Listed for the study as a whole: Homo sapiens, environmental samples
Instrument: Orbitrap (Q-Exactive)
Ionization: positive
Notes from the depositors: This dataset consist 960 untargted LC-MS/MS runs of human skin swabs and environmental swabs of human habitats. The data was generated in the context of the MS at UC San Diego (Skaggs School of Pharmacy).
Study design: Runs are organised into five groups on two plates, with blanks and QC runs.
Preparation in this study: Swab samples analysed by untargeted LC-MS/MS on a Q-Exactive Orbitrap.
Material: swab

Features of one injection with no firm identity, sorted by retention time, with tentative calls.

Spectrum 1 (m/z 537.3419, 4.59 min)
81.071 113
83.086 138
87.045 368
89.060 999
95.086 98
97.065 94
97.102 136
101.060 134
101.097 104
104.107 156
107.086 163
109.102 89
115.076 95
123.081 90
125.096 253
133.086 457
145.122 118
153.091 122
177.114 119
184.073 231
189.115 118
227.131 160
Ion formula C30H49O8+; adduct and structure open. A better scan would help confirm this. Estimated probability 0.90.
Peak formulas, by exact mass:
- 184.073 = C9H12O4+•
- 153.091 = C9H13O2+
- 145.122 = C8H17O2+
- 125.096 = C8H13O+
- 123.081 = C8H11O+
- 115.076 = C6H11O2+
- 109.102 = C8H13+
- 107.086 = C8H11+
- 101.097 = C6H13O+
- 101.060 = C5H9O2+
- 97.102 = C7H13+
- 97.065 = C6H9O+
- 95.086 = C7H11+
- 87.045 = C4H7O2+
- 83.086 = C6H11+

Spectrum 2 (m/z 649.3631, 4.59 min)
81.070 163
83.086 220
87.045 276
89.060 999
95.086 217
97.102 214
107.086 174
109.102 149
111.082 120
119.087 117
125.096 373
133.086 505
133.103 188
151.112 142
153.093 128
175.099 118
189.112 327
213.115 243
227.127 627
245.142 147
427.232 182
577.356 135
By mass alone: 151.112 C10H15O+, 125.096 C8H13O+, 109.102 C8H13+, 107.086 C8H11+, 97.102 C7H13+, 95.086 C7H11+, 89.060 C4H9O2+, 87.045 C4H7O2+, 83.086 C6H11+, 81.070 C6H9+. Possible markers: 89.060 (polyethylene glycol unit).

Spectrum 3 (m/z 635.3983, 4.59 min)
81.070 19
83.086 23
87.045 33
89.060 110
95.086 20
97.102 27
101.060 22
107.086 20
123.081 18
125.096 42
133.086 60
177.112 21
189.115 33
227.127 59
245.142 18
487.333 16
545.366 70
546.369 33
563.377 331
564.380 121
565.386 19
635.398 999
Best ion formula, uncertain: C30H60NaO12+. This ion alone may not settle the call. Estimated probability 0.62.
Peak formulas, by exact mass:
- 635.398 = precursor
- 563.377 = C27H56NaO10+
- 545.366 = C27H54NaO9+
- 227.127 = C12H19O4+
- 177.112 = C8H17O4+
- 125.096 = C8H13O+
- 123.081 = C8H11O+
- 107.086 = C8H11+
- 101.060 = C5H9O2+
- 97.102 = C7H13+
- 95.086 = C7H11+
- 89.060 = C4H9O2+
- 87.045 = C4H7O2+
- 83.086 = C6H11+
- 81.070 = C6H9+

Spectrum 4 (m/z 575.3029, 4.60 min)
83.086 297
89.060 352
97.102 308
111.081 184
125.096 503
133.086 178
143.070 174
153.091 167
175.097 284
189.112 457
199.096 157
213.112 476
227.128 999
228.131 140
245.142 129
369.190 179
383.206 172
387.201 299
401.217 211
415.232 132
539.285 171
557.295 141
Best ion formula, uncertain: C28H47O12+.
Peak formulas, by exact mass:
- 557.295 = C28H45O11+
- 539.285 = C28H43O10+
- 415.232 = C21H35O8+
- 401.217 = C20H33O8+
- 387.201 = C19H31O8+
- 383.206 = C20H31O7+
- 369.190 = C19H29O7+
- 227.128 = C12H19O4+
- 213.112 = C11H17O4+
- 199.096 = C10H15O4+
- 189.112 = C9H17O4+
- 175.097 = C8H15O4+
- 153.091 = C9H13O2+
- 143.070 = C7H11O3+
- 125.096 = C8H13O+
- 111.081 = C7H11O+
- 97.102 = C7H13+
- 89.060 = C4H9O2+
- 83.086 = C6H11+

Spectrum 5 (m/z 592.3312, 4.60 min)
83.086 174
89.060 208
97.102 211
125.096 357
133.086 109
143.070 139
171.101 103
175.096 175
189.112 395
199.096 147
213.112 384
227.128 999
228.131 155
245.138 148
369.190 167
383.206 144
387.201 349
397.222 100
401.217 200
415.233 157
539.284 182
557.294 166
Best ion formula, uncertain: C28H50NO12+.
Peak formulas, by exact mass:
- 557.294 = C28H45O11+
- 539.284 = C28H43O10+
- 415.233 = C21H35O8+
- 401.217 = C20H33O8+
- 397.222 = C21H33O7+
- 387.201 = C19H31O8+
- 383.206 = C20H31O7+
- 369.190 = C19H29O7+
- 245.138 = C12H21O5+
- 227.128 = C12H19O4+
- 213.112 = C11H17O4+
- 199.096 = C10H15O4+
- 189.112 = C9H17O4+
- 175.096 = C8H15O4+
- 171.101 = C9H15O3+
- 143.070 = C7H11O3+
- 125.096 = C8H13O+
- 97.102 = C7H13+
- 89.060 = C4H9O2+
- 83.086 = C6H11+

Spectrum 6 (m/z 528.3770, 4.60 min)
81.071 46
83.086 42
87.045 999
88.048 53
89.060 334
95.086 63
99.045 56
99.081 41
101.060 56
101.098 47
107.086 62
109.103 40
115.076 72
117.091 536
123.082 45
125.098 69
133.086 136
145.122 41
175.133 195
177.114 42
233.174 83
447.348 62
By mass alone: 117.091 C6H13O2+, 115.076 C6H11O2+, 107.086 C8H11+, 101.060 C5H9O2+, 99.045 C5H7O2+, 95.086 C7H11+, 89.060 C4H9O2+, 87.045 C4H7O2+. Possible markers: 89.060 (polyethylene glycol unit).

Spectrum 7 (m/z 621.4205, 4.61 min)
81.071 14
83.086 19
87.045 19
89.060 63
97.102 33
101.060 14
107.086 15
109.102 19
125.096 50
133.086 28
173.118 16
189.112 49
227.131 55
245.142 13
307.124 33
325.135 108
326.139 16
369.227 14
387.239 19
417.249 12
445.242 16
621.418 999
Best ion formula, uncertain: C30H62NaO11+. This ion alone may not settle the call. Estimated probability 0.86.
Peak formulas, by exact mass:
- 621.418 = precursor
- 189.112 = C9H17O4+
- 173.118 = C9H17O3+
- 125.096 = C8H13O+
- 109.102 = C8H13+
- 107.086 = C8H11+
- 101.060 = C5H9O2+
- 97.102 = C7H13+
- 89.060 = C4H9O2+
- 87.045 = C4H7O2+
- 83.086 = C6H11+
- 81.071 = C6H9+

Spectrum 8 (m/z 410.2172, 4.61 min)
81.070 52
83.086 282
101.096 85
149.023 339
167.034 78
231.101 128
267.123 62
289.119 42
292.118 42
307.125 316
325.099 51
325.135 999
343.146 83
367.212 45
Likely metal adduct ion. Estimated probability 0.52.

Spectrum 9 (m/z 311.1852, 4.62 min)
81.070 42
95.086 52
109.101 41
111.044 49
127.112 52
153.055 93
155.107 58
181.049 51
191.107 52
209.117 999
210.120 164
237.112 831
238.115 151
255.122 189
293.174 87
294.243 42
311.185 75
Likely formula C17H26O5 ([M+H]+, ion C17H27O5+). Estimated probability 0.89.
Peak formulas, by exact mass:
- 311.185 = precursor
- 293.174 = C17H25O4+
- 255.122 = C13H19O5+
- 237.112 = C13H17O4+
- 209.117 = C12H17O3+
- 191.107 = C12H15O2+
- 181.049 = C9H9O4+
- 155.107 = C9H15O2+
- 153.055 = C8H9O3+
- 127.112 = C8H15O+
- 111.044 = C6H7O2+
- 109.101 = C8H13+
- 95.086 = C7H11+
- 81.070 = C6H9+

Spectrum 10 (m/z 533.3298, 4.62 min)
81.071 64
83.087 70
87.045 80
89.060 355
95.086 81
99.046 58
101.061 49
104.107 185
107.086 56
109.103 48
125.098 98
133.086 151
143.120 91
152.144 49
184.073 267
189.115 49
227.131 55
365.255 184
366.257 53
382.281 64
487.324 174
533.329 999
By mass alone: 152.144 C10H18N+, 107.086 C8H11+, 104.107 C5H14NO+, 95.086 C7H11+, 89.060 C4H9O2+, 87.045 C4H7O2+. Possible markers: 104.107 (choline), 89.060 (polyethylene glycol unit).

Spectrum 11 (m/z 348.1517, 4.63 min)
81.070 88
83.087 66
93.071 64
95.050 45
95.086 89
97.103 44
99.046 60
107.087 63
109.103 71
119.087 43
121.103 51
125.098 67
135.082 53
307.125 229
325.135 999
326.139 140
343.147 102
By mass alone: 95.086 C7H11+, 81.070 C6H9+.

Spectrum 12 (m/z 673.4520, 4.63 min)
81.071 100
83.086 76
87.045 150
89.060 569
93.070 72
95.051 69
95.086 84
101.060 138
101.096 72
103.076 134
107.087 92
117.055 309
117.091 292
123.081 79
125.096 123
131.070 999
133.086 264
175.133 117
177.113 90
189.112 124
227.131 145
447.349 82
Tentative formulas, best first: C36H65O11+ (score 0.77, explains 92%). If right, neutral C36H64O11, [M+H]+. Under C36H65O11+: fragment formulas: 447.349 C28H47O4+, 189.112 C9H17O4+, 177.113 C8H17O4+, 175.133 C9H19O3+, 131.070 C6H11O3+, 125.096 C8H13O+, 123.081 C8H11O+, 117.091 C6H13O2+, 117.055 C5H9O3+, 103.076 C5H11O2+, 101.096 C6H13O+, 101.060 C5H9O2+, 95.086 C7H11+, 93.070 C7H9+, 89.060 C4H9O2+, 87.045 C4H7O2+, 83.086 C6H11+, 81.071 C6H9+.

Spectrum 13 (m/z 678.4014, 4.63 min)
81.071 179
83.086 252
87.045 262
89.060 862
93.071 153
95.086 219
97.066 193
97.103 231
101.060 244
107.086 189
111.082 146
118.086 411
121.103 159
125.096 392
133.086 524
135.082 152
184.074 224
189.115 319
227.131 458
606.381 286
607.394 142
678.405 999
By mass alone: 125.096 C8H13O+, 118.086 C5H12NO2+, 107.086 C8H11+, 101.060 C5H9O2+, 95.086 C7H11+, 89.060 C4H9O2+, 87.045 C4H7O2+, 83.086 C6H11+. Possible markers: 89.060 (polyethylene glycol unit).

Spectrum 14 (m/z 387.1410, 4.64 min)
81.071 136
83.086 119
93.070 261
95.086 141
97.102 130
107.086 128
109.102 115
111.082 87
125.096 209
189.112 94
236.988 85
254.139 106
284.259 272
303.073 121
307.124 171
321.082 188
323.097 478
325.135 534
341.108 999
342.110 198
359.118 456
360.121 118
By mass alone: 125.096 C8H13O+, 109.102 C8H13+, 107.086 C8H11+, 97.102 C7H13+, 95.086 C7H11+, 93.070 C7H9+, 83.086 C6H11+, 81.071 C6H9+.

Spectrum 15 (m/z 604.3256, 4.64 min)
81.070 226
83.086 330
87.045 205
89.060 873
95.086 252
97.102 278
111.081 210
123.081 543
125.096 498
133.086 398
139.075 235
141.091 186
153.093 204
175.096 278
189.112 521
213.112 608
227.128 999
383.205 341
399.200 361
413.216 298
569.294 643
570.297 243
By mass alone: 141.091 C8H13O2+, 125.096 C8H13O+, 123.081 C8H11O+, 111.081 C7H11O+, 97.102 C7H13+, 95.086 C7H11+, 89.060 C4H9O2+, 87.045 C4H7O2+, 83.086 C6H11+, 81.070 C6H9+. Possible markers: 89.060 (polyethylene glycol unit).

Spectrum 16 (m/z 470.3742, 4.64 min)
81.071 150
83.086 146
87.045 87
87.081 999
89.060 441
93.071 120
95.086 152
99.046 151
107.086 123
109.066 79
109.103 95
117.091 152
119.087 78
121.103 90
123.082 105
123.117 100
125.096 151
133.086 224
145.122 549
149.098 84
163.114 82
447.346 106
By mass alone: 145.122 C8H17O2+, 125.096 C8H13O+, 123.117 C9H15+, 117.091 C6H13O2+, 107.086 C8H11+, 95.086 C7H11+, 93.071 C7H9+, 89.060 C4H9O2+, 87.081 C5H11O+, 83.086 C6H11+. Possible markers: 89.060 (polyethylene glycol unit).

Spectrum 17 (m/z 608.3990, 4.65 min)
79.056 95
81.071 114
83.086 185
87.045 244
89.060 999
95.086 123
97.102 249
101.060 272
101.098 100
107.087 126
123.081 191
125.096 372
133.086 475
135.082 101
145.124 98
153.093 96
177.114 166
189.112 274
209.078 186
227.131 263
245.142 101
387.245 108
By mass alone: 125.096 C8H13O+, 123.081 C8H11O+, 101.060 C5H9O2+, 97.102 C7H13+, 95.086 C7H11+, 89.060 C4H9O2+, 87.045 C4H7O2+, 83.086 C6H11+, 81.071 C6H9+. Possible markers: 89.060 (polyethylene glycol unit).

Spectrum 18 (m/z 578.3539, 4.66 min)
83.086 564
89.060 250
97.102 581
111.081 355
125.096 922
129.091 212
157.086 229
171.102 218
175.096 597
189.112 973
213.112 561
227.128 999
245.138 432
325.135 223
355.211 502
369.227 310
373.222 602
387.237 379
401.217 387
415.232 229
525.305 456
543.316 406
Best ion formula, uncertain: C28H52NO11+.
Peak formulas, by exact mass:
- 543.316 = C28H47O10+
- 525.305 = C28H45O9+
- 415.232 = C21H35O8+
- 401.217 = C20H33O8+
- 387.237 = C20H35O7+
- 373.222 = C19H33O7+
- 369.227 = C20H33O6+
- 355.211 = C19H31O6+
- 245.138 = C12H21O5+
- 227.128 = C12H19O4+
- 213.112 = C11H17O4+
- 189.112 = C9H17O4+
- 175.096 = C8H15O4+
- 171.102 = C9H15O3+
- 157.086 = C8H13O3+
- 129.091 = C7H13O2+
- 125.096 = C8H13O+
- 111.081 = C7H11O+
- 97.102 = C7H13+
- 89.060 = C4H9O2+
- 83.086 = C6H11+

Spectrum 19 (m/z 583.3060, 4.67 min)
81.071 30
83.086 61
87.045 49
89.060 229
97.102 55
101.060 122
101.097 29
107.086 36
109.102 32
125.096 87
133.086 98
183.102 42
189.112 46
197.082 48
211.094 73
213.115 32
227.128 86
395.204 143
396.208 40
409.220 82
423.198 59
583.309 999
Best ion formula, uncertain: C28H48NaO11+. A better scan would help confirm this. Estimated probability 0.70.
Peak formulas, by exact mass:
- 583.309 = precursor
- 409.220 = C20H34NaO7+
- 395.204 = C19H32NaO7+
- 227.128 = C12H19O4+
- 211.094 = C9H16NaO4+
- 197.082 = C10H13O4+
- 189.112 = C9H17O4+
- 183.102 = C10H15O3+
- 125.096 = C8H13O+
- 109.102 = C8H13+
- 107.086 = C8H11+
- 101.097 = C6H13O+
- 101.060 = C5H9O2+
- 97.102 = C7H13+
- 89.060 = C4H9O2+
- 87.045 = C4H7O2+
- 83.086 = C6H11+
- 81.071 = C6H9+

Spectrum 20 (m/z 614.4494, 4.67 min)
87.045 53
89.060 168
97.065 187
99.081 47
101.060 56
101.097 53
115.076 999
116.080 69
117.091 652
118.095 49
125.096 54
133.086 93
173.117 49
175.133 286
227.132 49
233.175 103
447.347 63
Likely formula C30H60O11 ([M+NH4]+, ion C30H64NO11+). A better scan would help confirm this. Estimated probability 0.75.
Peak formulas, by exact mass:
- 233.175 = C12H25O4+
- 175.133 = C9H19O3+
- 173.117 = C9H17O3+
- 125.096 = C8H13O+
- 117.091 = C6H13O2+
- 115.076 = C6H11O2+
- 101.097 = C6H13O+
- 101.060 = C5H9O2+
- 99.081 = C6H11O+
- 97.065 = C6H9O+
- 89.060 = C4H9O2+
- 87.045 = C4H7O2+
Ranked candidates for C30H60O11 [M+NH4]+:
- 10% CC(O)COC(C)COC(C)COC(C)COC(C)COC(C)COC(C)COC(C)COC(C)COCC1CO1 (in silico)
- 90% not listed

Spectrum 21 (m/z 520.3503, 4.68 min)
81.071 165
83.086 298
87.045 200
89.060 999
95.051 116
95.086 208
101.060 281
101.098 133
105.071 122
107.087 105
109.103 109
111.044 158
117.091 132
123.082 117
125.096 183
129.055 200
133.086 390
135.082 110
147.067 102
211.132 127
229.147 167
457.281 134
Best ion formula, uncertain: C26H50NO9+. A better scan would help confirm this. Estimated probability 0.53.
Peak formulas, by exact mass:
- 457.281 = C24H41O8+
- 229.147 = C15H19NO+•
- 211.132 = C12H19O3+
- 129.055 = C6H9O3+
- 125.096 = C8H13O+
- 117.091 = C6H13O2+
- 111.044 = C6H7O2+
- 101.060 = C5H9O2+
- 95.086 = C7H11+
- 89.060 = C4H9O2+
- 87.045 = C4H7O2+
- 83.086 = C6H11+

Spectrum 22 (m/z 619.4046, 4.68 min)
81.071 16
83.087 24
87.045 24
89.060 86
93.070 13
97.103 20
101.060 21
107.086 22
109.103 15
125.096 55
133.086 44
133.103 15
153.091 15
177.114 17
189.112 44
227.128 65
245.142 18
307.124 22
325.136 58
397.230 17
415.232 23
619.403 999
Best ion formula, uncertain: C30H60NaO11+. This ion alone may not settle the call. Estimated probability 0.69.
Peak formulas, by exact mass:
- 619.403 = precursor
- 415.232 = C19H36NaO8+
- 227.128 = C12H19O4+
- 189.112 = C9H17O4+
- 153.091 = C9H13O2+
- 125.096 = C8H13O+
- 107.086 = C8H11+
- 101.060 = C5H9O2+
- 93.070 = C7H9+
- 89.060 = C4H9O2+
- 87.045 = C4H7O2+
